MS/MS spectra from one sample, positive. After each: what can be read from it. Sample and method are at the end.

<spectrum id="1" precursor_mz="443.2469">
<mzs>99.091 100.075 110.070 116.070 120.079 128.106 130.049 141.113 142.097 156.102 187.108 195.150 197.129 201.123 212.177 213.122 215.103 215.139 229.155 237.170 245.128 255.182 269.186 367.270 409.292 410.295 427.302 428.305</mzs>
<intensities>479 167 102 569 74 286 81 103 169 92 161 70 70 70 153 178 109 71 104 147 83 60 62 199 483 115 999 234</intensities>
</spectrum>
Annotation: Tentative composition C20H35N4O7+. The call may need more than this one scan. Confidence 0.54. Observed at 293 s.

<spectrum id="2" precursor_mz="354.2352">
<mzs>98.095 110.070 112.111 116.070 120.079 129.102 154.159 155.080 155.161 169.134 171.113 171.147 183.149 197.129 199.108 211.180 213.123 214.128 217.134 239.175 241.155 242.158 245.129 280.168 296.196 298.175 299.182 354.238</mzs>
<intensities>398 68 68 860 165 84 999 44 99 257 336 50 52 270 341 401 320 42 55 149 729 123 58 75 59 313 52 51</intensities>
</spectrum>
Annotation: Tentative formulas, best first: C18H32N3O4+, score 0.32. Mass differences fit C4H8 to 298.175. By mass alone: 154.159 C10H20N+, 116.070 C5H10NO2+, 112.111 C7H14N+, 98.095 C6H12N+. Observed at 291 s.

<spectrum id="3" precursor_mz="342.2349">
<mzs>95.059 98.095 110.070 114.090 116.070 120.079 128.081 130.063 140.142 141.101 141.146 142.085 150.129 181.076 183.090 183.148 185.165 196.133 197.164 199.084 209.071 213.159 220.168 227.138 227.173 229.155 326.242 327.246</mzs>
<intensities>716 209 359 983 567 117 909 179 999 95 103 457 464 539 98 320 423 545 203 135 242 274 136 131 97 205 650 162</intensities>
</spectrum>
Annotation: Tentative formulas, best first: C17H32N3O4+, score 0.23. By mass alone: 140.142 C9H18N+, 116.070 C5H10NO2+, 98.095 C6H12N+. Observed at 301 s.

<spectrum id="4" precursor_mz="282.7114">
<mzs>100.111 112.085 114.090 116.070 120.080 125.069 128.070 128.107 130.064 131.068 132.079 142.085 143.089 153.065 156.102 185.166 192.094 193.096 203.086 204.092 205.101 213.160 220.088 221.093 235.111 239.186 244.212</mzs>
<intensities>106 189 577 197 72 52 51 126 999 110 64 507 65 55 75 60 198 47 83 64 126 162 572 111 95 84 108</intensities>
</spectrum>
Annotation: No confident match or formula. Observed at 286 s.

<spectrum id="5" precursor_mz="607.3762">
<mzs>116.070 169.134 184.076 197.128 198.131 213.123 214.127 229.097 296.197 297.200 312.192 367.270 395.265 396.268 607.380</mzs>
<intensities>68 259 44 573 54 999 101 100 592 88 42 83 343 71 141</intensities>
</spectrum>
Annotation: Tentatively CC(C)C(NC(=O)C1CCCN1)C(=O)NC(C(=O)NC(C(=O)N1CCCC1C(=O)N1CCCC1C(=O)O)C(C)C)C(C)C or a related isomer (C30H50N6O7, [M+H]+). Likely class: Polypeptides. Confidence 0.65. Observed at 284 s.
Candidates for C30H50N6O7 [M+H]+, with the chance of each: CC(C)C(NC(=O)C1CCCN1)C(=O)NC(C(=O)NC(C(=O)N1CCCC1C(=O)N1CCCC1C(=O)O)C(C)C)C(C)C, p=65% | CC(C)C(N)C(=O)N1CCCC1C(=O)NC(C(=O)NC(C(=O)N1CCCC1C(=O)N1CCCC1C(=O)O)C(C)C)C(C)C (in silico), p=4% | not listed, p=31%

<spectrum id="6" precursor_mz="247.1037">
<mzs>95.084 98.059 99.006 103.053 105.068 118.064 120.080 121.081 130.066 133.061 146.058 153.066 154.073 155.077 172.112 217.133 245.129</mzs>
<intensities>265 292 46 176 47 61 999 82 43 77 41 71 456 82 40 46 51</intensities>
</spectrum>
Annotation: Tentative formulas, best first: C13H15N2O3+, score 0.13. Observed at 297 s.

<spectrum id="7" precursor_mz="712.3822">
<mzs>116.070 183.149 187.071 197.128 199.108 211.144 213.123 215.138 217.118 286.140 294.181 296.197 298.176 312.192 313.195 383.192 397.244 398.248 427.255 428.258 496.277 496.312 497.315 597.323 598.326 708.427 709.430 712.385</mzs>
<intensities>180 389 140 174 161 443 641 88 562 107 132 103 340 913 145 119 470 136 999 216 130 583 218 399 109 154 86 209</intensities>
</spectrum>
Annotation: Ion C32H54N7O11+, likely [M+H]+ of C32H53N7O11; structure open. Confidence 0.81. Observed at 289 s.

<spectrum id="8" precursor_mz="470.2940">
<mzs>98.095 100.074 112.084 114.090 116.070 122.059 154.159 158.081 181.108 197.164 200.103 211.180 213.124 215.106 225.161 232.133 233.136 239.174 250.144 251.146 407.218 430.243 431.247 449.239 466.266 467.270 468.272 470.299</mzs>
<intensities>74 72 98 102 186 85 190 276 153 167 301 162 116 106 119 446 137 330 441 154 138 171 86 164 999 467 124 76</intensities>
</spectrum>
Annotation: By mass alone: 154.159 C10H20N+, 116.070 C5H10NO2+, 98.095 C6H12N+. Observed at 303 s.

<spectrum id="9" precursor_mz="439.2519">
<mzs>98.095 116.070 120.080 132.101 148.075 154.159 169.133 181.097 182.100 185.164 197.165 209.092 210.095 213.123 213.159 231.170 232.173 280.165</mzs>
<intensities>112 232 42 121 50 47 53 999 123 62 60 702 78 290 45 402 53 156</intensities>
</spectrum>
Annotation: Tentative composition C21H35N4O6+. Confidence 0.79. Observed at 309 s.

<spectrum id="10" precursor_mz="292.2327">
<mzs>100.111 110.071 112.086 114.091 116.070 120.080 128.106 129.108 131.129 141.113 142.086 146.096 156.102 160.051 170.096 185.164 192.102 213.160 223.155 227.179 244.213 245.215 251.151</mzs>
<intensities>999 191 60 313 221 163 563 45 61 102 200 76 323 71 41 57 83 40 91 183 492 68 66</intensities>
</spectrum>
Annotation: By mass alone: 131.129 C5H15N4+, 100.111 C6H14N+. Observed at 292 s.

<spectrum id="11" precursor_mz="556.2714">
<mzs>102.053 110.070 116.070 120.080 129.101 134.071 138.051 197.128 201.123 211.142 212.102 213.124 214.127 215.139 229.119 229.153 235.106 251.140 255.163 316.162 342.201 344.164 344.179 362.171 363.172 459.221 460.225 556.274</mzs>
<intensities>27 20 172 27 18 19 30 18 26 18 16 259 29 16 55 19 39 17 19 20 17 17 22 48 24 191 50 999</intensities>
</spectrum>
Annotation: Ion C26H39N5NaO7+, likely [M+Na]+ of C26H39N5O7; structure open. Confidence 0.79. Observed at 296 s.

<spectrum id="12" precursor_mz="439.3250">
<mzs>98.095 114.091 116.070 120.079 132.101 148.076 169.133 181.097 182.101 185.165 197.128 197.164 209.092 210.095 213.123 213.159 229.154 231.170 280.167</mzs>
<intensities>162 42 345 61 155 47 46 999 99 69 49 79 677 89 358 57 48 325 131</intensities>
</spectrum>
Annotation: Tentative formulas, best first: C23H43N4O4+, score 0.09. By mass alone: 116.070 C5H10NO2+, 98.095 C6H12N+. Observed at 308 s.

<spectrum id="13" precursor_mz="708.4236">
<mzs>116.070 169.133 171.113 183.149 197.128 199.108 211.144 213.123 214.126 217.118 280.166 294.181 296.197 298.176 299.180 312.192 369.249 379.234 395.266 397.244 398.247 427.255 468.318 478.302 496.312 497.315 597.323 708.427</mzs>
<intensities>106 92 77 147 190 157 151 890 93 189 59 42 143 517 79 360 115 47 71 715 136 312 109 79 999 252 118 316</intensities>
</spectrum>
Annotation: [M+H]+ of C34H57N7O9; probably CC(C)C(NC(=O)C(NC(=O)C1CCCN1C(=O)C(N)C(C)O)C(C)C)C(=O)NC(C(=O)N1CCCC1C(=O)N1CCCC1C(=O)O)C(C)C or a near isomer. Likely class: Polypeptides. Confidence 0.77. Observed at 285 s.
Candidates for C34H57N7O9 [M+H]+, with the chance of each: CC(C)C(NC(=O)C(NC(=O)C1CCCN1C(=O)C(N)C(C)O)C(C)C)C(=O)NC(C(=O)N1CCCC1C(=O)N1CCCC1C(=O)O)C(C)C, p=77% | not listed, p=23%

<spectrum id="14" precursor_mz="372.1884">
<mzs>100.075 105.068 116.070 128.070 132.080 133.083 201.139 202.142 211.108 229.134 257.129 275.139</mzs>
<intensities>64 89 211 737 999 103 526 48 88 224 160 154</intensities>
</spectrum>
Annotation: Tentative composition C20H26N3O4+. Confidence 0.65. Observed at 293 s.

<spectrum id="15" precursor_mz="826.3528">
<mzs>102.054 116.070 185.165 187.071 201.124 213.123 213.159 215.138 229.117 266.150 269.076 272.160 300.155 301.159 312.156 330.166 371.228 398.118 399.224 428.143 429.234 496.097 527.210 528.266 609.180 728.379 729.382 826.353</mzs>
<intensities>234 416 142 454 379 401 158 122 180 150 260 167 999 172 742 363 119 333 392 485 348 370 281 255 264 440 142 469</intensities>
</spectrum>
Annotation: Mass differences fit H3PO4 to 728.379. By mass alone: 116.070 C5H10NO2+, 102.054 C4H8NO2+. Observed at 300 s.

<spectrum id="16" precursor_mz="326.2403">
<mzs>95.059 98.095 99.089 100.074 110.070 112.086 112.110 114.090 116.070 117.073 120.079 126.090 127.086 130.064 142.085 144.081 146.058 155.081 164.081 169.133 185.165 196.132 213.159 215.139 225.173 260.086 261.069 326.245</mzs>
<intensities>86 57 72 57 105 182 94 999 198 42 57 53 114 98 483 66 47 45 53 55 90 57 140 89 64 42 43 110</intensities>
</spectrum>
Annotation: Tentative formulas, best first: C17H32N3O3+, score 0.33. By mass alone: 116.070 C5H10NO2+, 112.110 C7H14N+, 99.089 C5H11N2+, 98.095 C6H12N+. Observed at 306 s.

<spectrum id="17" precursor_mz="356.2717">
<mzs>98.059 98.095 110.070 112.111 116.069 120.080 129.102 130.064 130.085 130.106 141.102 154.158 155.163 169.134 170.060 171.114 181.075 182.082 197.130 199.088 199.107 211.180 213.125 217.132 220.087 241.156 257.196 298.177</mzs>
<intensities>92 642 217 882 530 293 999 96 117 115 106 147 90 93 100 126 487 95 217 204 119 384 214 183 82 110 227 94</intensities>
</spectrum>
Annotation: By mass alone: 154.158 C10H20N+, 116.069 C5H10NO2+, 112.111 C7H14N+, 98.095 C6H12N+. Observed at 302 s.

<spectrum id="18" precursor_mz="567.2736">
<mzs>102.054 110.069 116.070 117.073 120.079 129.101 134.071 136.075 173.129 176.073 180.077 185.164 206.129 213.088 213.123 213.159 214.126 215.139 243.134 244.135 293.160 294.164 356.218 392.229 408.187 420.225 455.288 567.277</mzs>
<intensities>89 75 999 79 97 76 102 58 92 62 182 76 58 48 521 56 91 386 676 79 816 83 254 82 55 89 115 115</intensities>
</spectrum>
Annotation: By mass alone: 116.070 C5H10NO2+, 102.054 C4H8NO2+. Observed at 296 s.

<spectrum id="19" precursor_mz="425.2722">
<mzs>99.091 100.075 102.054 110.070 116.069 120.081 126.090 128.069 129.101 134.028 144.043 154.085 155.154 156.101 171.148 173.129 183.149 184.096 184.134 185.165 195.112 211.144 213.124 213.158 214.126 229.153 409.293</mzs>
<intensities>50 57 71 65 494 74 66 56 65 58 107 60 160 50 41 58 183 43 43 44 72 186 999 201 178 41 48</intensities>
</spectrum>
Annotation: Tentative composition C21H37N4O5+. A better scan would help confirm this. Confidence 0.66. Observed at 303 s.

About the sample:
Organism or sample type: Photorhabdus or Xenorhabdus
Instrument: impact
Preparation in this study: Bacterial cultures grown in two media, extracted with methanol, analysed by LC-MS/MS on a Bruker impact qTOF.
Extract: methanol
Material: bacterial culture extract
Method: Bruker impact qTOF LC-MS/MS
Study: PhotoXeno Thai screen
MassIVE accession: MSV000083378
